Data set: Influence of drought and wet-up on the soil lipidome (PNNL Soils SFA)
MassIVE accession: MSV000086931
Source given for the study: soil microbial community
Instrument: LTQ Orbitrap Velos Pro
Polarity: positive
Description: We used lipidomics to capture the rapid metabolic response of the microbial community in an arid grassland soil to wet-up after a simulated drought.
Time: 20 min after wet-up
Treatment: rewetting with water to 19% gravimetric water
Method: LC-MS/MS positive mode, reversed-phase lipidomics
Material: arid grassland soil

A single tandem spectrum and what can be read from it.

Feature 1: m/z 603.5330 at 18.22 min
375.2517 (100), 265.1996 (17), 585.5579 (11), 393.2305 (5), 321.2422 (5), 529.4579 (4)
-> Tentative composition C39H71O4+. A better scan would help confirm this. Much of the strong signal is not assigned to this ion.
